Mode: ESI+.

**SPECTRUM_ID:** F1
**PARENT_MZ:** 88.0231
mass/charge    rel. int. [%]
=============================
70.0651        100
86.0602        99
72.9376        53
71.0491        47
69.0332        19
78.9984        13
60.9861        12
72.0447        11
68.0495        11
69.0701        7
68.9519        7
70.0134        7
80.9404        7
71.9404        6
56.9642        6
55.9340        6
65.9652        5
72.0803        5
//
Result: Formula: undetermined. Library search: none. Observed at 3.1 min.

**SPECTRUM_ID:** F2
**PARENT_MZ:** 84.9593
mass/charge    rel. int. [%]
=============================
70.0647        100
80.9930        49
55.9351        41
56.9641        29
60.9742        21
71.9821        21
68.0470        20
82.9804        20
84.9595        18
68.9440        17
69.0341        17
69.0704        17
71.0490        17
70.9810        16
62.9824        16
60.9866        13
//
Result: Reads as inorganic or metal-containing ion. A better scan would help confirm this. Observed at 3.2 min.

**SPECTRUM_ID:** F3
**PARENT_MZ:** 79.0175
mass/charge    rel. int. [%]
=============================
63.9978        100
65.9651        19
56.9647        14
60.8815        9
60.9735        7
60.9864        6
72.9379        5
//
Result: Best ion formula, uncertain: C5H3O+. This ion alone may not settle the call. Much of the strong signal is not assigned to this ion. Observed at 3.2 min.

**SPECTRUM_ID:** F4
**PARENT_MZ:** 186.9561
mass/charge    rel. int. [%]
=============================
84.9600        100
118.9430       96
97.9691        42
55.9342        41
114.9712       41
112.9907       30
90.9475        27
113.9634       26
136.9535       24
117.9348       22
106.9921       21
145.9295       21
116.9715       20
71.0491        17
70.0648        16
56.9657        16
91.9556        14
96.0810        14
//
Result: Reads as inorganic or metal-containing ion. Observed at 3.3 min.

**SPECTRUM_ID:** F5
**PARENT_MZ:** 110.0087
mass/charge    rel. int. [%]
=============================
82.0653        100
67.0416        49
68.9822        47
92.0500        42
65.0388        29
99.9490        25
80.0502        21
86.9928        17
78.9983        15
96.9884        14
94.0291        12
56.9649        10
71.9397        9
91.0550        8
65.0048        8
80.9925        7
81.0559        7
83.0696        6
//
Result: Formula: undetermined. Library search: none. Observed at 3.4 min.

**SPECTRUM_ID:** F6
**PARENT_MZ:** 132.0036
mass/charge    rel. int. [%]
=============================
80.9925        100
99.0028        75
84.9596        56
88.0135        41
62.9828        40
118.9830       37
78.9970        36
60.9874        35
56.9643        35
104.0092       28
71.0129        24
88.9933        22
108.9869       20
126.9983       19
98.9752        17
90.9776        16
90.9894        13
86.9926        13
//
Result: Neutral losses: CO to 104.0092, CO2 to 88.0135. Small ions: 71.0129 C3H3O2+. Formula: undetermined. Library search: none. Observed at 3.4 min.

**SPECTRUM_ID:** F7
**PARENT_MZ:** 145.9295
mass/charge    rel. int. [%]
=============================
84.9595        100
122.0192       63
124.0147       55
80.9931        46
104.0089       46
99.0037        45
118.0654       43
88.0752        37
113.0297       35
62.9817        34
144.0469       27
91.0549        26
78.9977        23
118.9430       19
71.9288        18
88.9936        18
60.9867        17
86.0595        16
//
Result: Neutral losses: C2H2O3 to 71.9288. Formula: undetermined. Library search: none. Observed at 3.5 min.

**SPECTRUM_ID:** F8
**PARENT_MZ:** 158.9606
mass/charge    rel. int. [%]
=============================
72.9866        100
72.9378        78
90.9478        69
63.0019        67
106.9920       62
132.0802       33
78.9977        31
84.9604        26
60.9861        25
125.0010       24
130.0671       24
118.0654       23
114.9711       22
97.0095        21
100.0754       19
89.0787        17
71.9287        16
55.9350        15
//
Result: Reads as inorganic or metal-containing ion. Observed at 3.5 min.

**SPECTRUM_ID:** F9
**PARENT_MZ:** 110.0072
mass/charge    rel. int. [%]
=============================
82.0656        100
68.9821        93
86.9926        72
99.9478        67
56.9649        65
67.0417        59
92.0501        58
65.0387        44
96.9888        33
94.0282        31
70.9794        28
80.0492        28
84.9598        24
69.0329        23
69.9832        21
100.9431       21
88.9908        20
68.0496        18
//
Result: Formula: undetermined. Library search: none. Observed at 3.5 min.

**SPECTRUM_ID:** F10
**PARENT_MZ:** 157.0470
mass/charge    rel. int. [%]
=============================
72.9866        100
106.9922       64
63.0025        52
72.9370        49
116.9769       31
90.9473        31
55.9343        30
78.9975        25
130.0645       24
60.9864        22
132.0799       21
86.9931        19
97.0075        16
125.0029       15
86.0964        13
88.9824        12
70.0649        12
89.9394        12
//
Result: Formula: undetermined. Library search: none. Observed at 3.6 min.

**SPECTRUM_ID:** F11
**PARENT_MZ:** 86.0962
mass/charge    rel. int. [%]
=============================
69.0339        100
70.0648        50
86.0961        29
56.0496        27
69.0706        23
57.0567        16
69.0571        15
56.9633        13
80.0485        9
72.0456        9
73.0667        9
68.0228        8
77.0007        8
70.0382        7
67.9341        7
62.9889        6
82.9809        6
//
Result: Ion C5H12N+, likely [M+H]+ of C5H11N; structure open. Observed at 3.7 min.

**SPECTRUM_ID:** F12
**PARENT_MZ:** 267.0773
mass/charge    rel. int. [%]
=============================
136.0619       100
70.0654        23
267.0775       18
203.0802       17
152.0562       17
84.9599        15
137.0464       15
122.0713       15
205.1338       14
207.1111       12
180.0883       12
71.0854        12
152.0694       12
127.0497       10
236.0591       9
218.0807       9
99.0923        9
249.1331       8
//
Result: Best ion formula, uncertain: C10H16N2NaO3S+. A better scan would help confirm this. Observed at 3.8 min.
Annotated peaks: 70.0654 = C4H8N+ loss of C6H8NNaO3S; 71.0854 = C5H11+ loss of C5H5N2NaO3S; 99.0923 = C5H11N2+ loss of C5H5NaO3S; 127.0497 = C5H7N2O2+ loss of C5H9NaOS; 152.0694 = C6H11NNaO2+ loss of C4H5NOS; 203.0802 = C9H12N2NaO2+ loss of CH4OS; 207.1111 = C9H16N2NaO2+ loss of COS; 267.0775 = C10H16N2NaO3S+ (precursor)
Possible structures for C10H16N2O3S [M+Na]+ (probability): Cyclo(L-Pro-OMet), C[S+]([O-])CCC1NC(=O)C2CCCN2C1=O (0.26); none of these (0.74)

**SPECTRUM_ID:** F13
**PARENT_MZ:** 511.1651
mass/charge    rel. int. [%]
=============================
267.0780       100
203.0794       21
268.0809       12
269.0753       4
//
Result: Best ion formula, uncertain: C20H32N4NaO6S2+. Likely class: Carboxylic acids and derivatives. Observed at 4.1 min.
Annotated peaks: 203.0794 = C9H12N2NaO2+

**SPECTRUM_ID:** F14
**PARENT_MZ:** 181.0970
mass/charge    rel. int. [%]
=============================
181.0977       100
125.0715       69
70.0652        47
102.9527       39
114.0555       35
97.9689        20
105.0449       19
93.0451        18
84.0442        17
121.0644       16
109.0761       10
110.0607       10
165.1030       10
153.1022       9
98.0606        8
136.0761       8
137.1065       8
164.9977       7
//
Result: Best ion formula, uncertain: C9H13N2O2+. Observed at 4.1 min.
Annotated peaks: 70.0652 = C4H8N+ loss of C5H5NO2; 84.0442 = C4H6NO+ loss of C5H7NO; 93.0451 = C5H5N2+ loss of C4H8O2; 98.0606 = C5H8NO+ loss of C4H5NO; 105.0449 = C6H5N2+ loss of C3H8O2; 109.0761 = C6H9N2+ loss of C3H4O2; 110.0607 = C6H8NO+ loss of C3H5NO; 114.0555 = C5H8NO2+ loss of C4H5N; 121.0644 = C8H9O+ loss of CH4N2O; 125.0715 = C6H9N2O+ loss of C3H4O; 136.0761 = C8H10NO+ loss of CH3NO; 153.1022 = C8H13N2O+ loss of CO; 181.0977 = C9H13N2O2+ (precursor)

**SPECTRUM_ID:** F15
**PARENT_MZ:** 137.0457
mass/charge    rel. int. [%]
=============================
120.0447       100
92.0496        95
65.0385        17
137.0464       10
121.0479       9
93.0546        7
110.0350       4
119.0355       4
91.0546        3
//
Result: Ion C5H5N4O+, likely [M+H]+ of C5H4N4O; structure open. Much of the strong signal is not assigned to this ion. Observed at 4.2 min.

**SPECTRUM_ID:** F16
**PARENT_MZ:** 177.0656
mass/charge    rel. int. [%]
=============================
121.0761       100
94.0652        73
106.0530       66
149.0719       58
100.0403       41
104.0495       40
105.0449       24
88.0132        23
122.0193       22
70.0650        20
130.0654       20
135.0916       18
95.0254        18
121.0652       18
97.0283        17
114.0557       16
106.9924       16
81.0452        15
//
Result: Ion C9H9N2O2+, likely [M+H]+ of C9H8N2O2; structure open. Observed at 4.2 min.
Annotated peaks: 81.0452 = C4H5N2+ loss of C5H4O2; 94.0652 = C6H8N+ loss of C3HNO2; 97.0283 = C5H5O2+ loss of C4H4N2; 100.0403 = C4H6NO2+ loss of C5H3N; 104.0495 = C7H6N+ loss of C2H3NO2; 105.0449 = C6H5N2+ loss of C3H4O2; 106.0530 = C6H6N2+•; 121.0652 = C8H9O+ loss of CN2O; 121.0761 = C7H9N2+ loss of C2O2; 149.0719 = C8H9N2O+ loss of CO

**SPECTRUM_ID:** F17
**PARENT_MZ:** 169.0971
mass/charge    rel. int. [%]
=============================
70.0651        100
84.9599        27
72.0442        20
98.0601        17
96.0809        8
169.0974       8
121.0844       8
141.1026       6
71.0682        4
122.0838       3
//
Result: [M+H]+ of C8H12N2O2; a weak lead is Cyclo(-Ala-Pro), CC1N=C(O)C2CCCN2C1=O or something close to it. Observed at 4.3 min.
Annotated peaks: 70.0651 = C4H8N+ loss of C4H5NO2; 72.0442 = C3H6NO+ loss of C5H7NO; 96.0809 = C6H10N+ loss of C2H3NO2; 98.0601 = C5H8NO+ loss of C3H5NO; 141.1026 = C7H13N2O+ loss of CO; 169.0974 = C8H13N2O2+ (precursor)
Possible structures for C8H12N2O2 [M+H]+ (probability): Cyclo(-Ala-Pro), CC1N=C(O)C2CCCN2C1=O (0.38); CN1CC(=O)N2CCCC2C1=O (0.11); none of these (0.51)

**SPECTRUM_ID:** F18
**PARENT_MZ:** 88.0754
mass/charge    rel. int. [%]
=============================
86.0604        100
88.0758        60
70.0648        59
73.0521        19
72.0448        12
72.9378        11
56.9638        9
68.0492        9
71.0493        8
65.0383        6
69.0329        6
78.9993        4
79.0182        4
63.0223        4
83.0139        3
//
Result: Ion C4H10NO+, likely [M+H]+ of C4H9NO; structure open. Observed at 4.4 min.

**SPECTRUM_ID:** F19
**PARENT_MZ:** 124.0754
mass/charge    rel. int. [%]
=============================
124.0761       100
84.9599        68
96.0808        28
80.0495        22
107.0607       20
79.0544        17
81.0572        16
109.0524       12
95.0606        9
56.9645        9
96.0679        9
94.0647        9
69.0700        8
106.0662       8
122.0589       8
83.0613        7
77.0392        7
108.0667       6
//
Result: Ion C7H10NO+, likely [M+H]+ of C7H9NO; structure open. Observed at 4.5 min.

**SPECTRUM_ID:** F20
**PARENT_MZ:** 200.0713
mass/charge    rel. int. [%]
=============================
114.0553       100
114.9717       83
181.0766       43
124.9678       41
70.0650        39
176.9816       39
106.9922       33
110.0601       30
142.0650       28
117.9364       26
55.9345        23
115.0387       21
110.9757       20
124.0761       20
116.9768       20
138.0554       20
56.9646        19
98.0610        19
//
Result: Small ions: 142.0650 C10H8N+, 124.0761 C7H10NO+. Formula: undetermined. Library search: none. Observed at 4.6 min.

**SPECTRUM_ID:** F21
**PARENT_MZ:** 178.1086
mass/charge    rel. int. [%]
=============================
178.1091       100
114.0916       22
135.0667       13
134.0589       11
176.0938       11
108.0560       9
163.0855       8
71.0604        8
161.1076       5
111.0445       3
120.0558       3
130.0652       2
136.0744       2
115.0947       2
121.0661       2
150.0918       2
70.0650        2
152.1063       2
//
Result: Ion C8H12N5+, likely [M+H]+ of C8H11N5; structure open. Observed at 4.6 min.
Annotated peaks: 70.0650 = C4H8N+ loss of C4H4N4; 71.0604 = C3H7N2+ loss of C5H5N3; 108.0560 = C5H6N3+ loss of C3H6N2; 120.0558 = C6H6N3+ loss of C2H6N2; 134.0589 = C6H6N4+•; 135.0667 = C6H7N4+ loss of C2H5N; 163.0855 = C7H9N5+•; 178.1091 = C8H12N5+ (precursor)

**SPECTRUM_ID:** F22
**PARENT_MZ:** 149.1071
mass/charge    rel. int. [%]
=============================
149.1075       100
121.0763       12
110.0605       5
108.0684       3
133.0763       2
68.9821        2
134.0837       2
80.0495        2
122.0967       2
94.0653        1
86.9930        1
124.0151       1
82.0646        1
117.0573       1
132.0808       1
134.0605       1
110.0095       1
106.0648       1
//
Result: Ion C9H13N2+, likely [M+H]+ of C9H12N2; structure open. Observed at 4.9 min.
Annotated peaks: 80.0495 = C5H6N+ loss of C4H7N; 82.0646 = C5H8N+ loss of C4H5N; 94.0653 = C6H8N+ loss of C3H5N; 106.0648 = C7H8N+ loss of C2H5N; 108.0684 = C6H8N2+•; 117.0573 = C8H7N+•; 121.0763 = C7H9N2+ loss of C2H4; 122.0967 = C8H12N+ loss of HCN; 132.0808 = C9H10N+ loss of NH3; 133.0763 = C8H9N2+ loss of CH4; 134.0837 = C8H10N2+•; 149.1075 = C9H13N2+ (precursor)

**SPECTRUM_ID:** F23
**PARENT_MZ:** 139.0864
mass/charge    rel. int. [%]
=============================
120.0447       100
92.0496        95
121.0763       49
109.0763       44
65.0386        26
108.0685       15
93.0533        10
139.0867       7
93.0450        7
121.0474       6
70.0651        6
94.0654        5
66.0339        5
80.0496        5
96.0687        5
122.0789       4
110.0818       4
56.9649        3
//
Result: Ion C7H11N2O+, likely [M+H]+ of C7H10N2O; structure open. Observed at 5.0 min.
Annotated peaks: 65.0386 = C5H5+ loss of C2H6N2O; 66.0339 = C4H4N+ loss of C3H7NO; 70.0651 = C4H8N+ loss of C3H3NO; 80.0496 = C5H6N+ loss of C2H5NO; 92.0496 = C6H6N+ loss of CH5NO; 93.0450 = C5H5N2+ loss of C2H6O; 94.0654 = C6H8N+ loss of CH3NO; 108.0685 = C6H8N2+•; 109.0763 = C6H9N2+ loss of CH2O; 121.0763 = C7H9N2+ loss of H2O; 139.0867 = C7H11N2O+ (precursor)
Possible structures for C7H10N2O [M+H]+ (probability): 2-(3-methylpyrazin-2-yl)ethanol, Cc1nccnc1CCO (0.08); 2-(6-methylpyrazin-2-yl)ethanol, Cc1cncc(CCO)n1 (0.03); none of these (0.89)

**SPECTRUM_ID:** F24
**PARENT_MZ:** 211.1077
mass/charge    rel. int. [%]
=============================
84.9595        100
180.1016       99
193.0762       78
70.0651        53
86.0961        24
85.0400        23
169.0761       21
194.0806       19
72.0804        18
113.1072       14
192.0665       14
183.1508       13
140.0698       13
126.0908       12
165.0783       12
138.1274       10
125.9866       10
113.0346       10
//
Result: Best ion formula, uncertain: C10H15N2O3+. Observed at 5.1 min.

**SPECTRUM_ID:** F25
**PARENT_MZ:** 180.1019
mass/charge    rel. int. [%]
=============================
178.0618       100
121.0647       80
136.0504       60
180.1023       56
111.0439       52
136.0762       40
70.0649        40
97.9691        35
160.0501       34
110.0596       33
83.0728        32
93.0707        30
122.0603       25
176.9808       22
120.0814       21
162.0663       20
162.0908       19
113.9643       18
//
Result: Ion C10H14NO2+, likely [M+H]+ of C10H13NO2; structure open. Observed at 5.2 min.
Annotated peaks: 70.0649 = C4H8N+ loss of C6H6O2; 93.0707 = C7H9+ loss of C3H5NO2; 110.0596 = C6H8NO+ loss of C4H6O; 111.0439 = C6H7O2+ loss of C4H7N; 120.0814 = C8H10N+ loss of C2H4O2; 121.0647 = C8H9O+ loss of C2H5NO; 122.0603 = C7H8NO+ loss of C3H6O; 136.0762 = C8H10NO+ loss of C2H4O; 162.0908 = C10H12NO+ loss of H2O; 180.1023 = C10H14NO2+ (precursor)

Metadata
Organism or sample type: Streptomyces
Mass spectrometer: maXis
Study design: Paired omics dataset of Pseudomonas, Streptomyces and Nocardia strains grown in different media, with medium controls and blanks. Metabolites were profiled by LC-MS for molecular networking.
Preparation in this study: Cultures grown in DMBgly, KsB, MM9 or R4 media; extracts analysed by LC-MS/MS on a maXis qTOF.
Medium: R4
Strain: DH12
Study: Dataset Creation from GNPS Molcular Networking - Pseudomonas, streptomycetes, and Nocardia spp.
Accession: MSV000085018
